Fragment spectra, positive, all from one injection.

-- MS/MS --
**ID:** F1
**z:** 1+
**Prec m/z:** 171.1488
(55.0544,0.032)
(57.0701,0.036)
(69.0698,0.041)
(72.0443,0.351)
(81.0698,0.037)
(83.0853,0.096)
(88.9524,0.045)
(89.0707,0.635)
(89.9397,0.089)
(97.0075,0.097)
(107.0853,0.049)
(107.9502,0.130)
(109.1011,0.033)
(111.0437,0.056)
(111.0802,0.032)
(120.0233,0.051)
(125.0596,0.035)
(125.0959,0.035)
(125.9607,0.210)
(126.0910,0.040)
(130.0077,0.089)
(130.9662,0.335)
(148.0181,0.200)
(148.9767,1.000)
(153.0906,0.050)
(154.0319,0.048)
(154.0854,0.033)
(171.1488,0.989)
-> Tentative composition C9H19N2O+. Observed at 78 s.

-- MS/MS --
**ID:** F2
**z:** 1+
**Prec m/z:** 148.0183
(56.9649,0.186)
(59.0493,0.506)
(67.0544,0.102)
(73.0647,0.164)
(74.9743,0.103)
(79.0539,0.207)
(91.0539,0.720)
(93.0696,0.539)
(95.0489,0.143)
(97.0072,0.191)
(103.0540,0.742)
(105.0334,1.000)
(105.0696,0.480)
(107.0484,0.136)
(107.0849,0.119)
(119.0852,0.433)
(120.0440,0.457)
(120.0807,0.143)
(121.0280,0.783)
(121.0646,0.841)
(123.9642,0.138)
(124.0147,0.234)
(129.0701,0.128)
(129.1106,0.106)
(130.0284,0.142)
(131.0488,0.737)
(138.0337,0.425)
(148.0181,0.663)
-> No annotation. Observed at 83 s.

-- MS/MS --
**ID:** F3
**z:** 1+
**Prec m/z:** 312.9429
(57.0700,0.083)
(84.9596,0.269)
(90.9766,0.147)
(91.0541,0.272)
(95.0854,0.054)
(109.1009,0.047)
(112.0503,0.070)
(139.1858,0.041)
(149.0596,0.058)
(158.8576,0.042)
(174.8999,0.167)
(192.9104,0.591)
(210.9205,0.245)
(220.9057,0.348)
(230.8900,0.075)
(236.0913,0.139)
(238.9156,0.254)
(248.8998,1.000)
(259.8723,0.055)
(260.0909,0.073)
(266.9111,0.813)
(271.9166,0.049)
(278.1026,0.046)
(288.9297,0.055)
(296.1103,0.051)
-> Reads as inorganic or metal-containing ion. Estimated probability 0.80. Observed at 86 s.

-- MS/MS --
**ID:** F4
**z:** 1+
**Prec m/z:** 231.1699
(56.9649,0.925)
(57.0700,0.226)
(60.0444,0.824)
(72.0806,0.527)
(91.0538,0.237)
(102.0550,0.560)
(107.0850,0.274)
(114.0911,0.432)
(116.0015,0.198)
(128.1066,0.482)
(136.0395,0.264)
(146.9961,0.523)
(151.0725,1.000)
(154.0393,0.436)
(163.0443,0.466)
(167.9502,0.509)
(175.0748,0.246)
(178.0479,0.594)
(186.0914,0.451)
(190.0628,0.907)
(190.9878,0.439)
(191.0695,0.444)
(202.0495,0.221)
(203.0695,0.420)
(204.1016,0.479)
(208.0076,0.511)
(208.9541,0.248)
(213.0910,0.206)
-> Ion formula C11H23N2O3+; adduct and structure open. This scan alone may not settle the call. Some main peaks are unassigned, so the spectrum may be mixed. Observed at 81 s.

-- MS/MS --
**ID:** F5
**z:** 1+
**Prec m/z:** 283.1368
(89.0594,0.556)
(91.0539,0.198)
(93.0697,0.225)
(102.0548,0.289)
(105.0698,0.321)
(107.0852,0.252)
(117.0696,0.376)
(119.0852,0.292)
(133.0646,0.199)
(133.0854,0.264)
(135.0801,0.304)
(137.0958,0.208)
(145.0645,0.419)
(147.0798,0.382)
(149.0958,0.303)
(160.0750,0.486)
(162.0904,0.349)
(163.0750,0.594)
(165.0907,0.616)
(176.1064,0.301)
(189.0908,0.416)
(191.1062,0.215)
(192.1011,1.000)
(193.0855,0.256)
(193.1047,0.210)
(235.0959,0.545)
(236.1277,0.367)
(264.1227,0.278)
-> By mass alone: 149.0958 C10H13O+, 137.0958 C9H13O+, 135.0801 C9H11O+, 133.0854 C6H13O3+, 119.0852 C9H11+, 117.0696 C9H9+, 107.0852 C8H11+, 105.0698 C8H9+, 102.0548 C4H8NO2+, 93.0697 C7H9+, 91.0539 C7H7+, 89.0594 C4H9O2+. Observed at 81 s.

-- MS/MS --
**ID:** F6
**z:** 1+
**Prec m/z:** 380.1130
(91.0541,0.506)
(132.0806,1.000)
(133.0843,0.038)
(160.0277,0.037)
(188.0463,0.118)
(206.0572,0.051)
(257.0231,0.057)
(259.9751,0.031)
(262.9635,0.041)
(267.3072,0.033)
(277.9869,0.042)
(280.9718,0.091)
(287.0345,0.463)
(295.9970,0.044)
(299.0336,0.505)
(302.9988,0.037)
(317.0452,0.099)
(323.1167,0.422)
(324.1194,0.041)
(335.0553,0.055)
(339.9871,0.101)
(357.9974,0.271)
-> Ranked ion formulas (unconfirmed): C19H20ClN3NaO2+ (score 0.08, explains 72%). By mass alone: 132.0806 C9H10N+, 91.0541 C7H7+. Observed at 86 s.

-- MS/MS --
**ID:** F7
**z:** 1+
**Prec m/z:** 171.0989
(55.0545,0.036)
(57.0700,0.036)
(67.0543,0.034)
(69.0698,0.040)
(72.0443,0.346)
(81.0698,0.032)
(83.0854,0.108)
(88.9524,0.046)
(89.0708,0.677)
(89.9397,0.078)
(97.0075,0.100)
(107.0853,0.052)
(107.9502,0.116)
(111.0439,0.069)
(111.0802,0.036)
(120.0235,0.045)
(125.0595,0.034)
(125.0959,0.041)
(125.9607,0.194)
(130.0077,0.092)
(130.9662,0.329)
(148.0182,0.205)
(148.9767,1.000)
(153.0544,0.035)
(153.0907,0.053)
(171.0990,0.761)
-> By mass alone: 111.0439 C6H7O2+. Observed at 88 s.

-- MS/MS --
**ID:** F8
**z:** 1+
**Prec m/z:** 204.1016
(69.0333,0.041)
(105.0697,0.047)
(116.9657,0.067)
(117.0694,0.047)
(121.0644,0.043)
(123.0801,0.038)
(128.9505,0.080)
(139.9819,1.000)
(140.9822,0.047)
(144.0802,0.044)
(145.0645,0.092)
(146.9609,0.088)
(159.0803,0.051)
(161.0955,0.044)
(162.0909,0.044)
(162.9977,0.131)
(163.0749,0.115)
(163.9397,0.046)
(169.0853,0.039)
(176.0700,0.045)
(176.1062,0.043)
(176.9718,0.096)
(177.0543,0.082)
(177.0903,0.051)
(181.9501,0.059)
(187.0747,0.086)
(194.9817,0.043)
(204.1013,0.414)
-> Tentative composition C12H14NO2+. Some main peaks are unassigned, so the spectrum may be mixed. Observed at 80 s.

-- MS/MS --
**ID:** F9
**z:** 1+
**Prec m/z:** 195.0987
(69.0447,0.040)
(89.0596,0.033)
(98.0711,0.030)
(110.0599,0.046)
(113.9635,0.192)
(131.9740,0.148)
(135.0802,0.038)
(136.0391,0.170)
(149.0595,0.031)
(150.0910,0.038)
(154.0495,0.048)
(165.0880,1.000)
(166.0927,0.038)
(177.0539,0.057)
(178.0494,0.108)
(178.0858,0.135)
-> Tentative composition C9H16NaO3+. This scan alone may not settle the call. Estimated probability 0.76. Observed at 87 s.
Annotated peaks: m/z 165.0880 C8H14NaO2+

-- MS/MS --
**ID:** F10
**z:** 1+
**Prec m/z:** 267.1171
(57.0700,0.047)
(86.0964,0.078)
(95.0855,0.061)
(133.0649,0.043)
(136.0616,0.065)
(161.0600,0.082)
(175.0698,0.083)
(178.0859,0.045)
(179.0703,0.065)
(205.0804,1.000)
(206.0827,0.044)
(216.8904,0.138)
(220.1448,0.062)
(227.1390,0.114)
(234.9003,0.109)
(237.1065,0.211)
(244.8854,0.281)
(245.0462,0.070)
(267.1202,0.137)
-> C8H16N6NaO3+; most likely C8H16N6O3 as [M+Na]+. No structure assigned. This scan alone may not settle the call. Estimated probability 0.73. Observed at 80 s.
Annotated peaks: m/z 267.1202 precursor; m/z 237.1065 C7H14N6NaO2+; m/z 205.0804 C6H10N6NaO+; m/z 136.0616 C5H6N5+; m/z 86.0964 C5H12N+; m/z 57.0700 C4H9+
Chance of each structure for C8H16N6O3 [M+Na]+: 34% COCN(COC)c1nc(N)nc(NCO)n1; 7% COCNc1nc(NCO)nc(NCOC)n1; 4% COCNc1nc(N)nc(N(CO)COC)n1; 55% none of these

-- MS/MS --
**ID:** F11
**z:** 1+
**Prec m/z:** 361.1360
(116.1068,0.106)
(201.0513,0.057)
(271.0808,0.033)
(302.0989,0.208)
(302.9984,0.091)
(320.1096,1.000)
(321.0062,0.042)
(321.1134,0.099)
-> Tentative composition C16H22N2NaO6+. Another ion of the same compound would help confirm this. Estimated probability 0.64. Observed at 83 s.
Annotated peaks: m/z 320.1096 C14H19NNaO6+; m/z 302.0989 C14H17NNaO5+; m/z 201.0513 C10H10NaO3+; m/z 116.1068 C6H14NO+

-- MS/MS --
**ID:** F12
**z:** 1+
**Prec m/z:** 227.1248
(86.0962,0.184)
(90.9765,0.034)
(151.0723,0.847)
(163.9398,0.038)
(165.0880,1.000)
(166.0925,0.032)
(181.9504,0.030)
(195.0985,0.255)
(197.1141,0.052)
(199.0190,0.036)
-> Neutral losses: CH4O to 195.0985. By mass alone: 86.0962 C5H12N+. Observed at 81 s.

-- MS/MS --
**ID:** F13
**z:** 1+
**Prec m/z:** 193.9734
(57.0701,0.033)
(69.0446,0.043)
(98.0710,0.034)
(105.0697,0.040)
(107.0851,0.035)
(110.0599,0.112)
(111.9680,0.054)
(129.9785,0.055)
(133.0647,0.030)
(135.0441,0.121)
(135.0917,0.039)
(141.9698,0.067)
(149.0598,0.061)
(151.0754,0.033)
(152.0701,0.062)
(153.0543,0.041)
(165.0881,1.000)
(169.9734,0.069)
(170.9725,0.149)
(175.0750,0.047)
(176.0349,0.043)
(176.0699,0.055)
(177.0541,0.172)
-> Not annotated. Observed at 85 s.

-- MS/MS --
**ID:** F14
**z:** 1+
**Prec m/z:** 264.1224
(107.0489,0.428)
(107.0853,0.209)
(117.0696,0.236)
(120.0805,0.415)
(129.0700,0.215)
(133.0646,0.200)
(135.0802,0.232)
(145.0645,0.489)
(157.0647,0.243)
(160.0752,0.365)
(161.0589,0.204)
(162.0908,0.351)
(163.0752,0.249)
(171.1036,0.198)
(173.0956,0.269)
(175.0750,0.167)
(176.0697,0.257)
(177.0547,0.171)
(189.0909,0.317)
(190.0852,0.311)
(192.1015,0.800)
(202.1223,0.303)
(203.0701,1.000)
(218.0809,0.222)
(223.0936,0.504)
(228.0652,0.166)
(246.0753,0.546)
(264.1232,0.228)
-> Tentative composition C14H18NO4+. Estimated probability 0.89. Observed at 79 s.
Annotated peaks: m/z 264.1232 precursor; m/z 218.0809 C12H12NO3+; m/z 203.0701 C12H11O3+; m/z 202.1223 C13H16NO+; m/z 192.1015 C11H14NO2+; m/z 190.0852 C11H12NO2+; m/z 189.0909 C12H13O2+; m/z 177.0547 C10H9O3+; m/z 176.0697 C10H10NO2+; m/z 175.0750 C11H11O2+; m/z 173.0956 C12H13O+; m/z 171.1036 C12H13N+•; m/z 163.0752 C10H11O2+; m/z 162.0908 C10H12NO+; m/z 161.0589 C10H9O2+; m/z 160.0752 C10H10NO+; m/z 157.0647 C11H9O+; m/z 145.0645 C10H9O+; m/z 135.0802 C9H11O+; m/z 133.0646 C9H9O+; m/z 129.0700 C10H9+; m/z 120.0805 C8H10N+; m/z 117.0696 C9H9+; m/z 107.0853 C8H11+; m/z 107.0489 C7H7O+

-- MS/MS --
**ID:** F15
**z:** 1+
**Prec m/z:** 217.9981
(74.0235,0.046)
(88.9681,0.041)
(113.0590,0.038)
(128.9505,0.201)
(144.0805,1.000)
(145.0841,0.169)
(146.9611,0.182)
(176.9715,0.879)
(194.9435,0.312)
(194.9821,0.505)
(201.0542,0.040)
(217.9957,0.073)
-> Likely iron adduct ion: FeC5H10N2O4+. Estimated probability 0.69. Observed at 83 s.

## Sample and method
Sample origin: Alternaria
Mass spectrometer: Q Exactive
Sample: method: C18 reverse phase, positive ESI, Q Exactive; extract: ethyl acetate; material: fungal culture extract; time: 3 weeks
Dataset: Chemical and Genetic Fungal Diversity
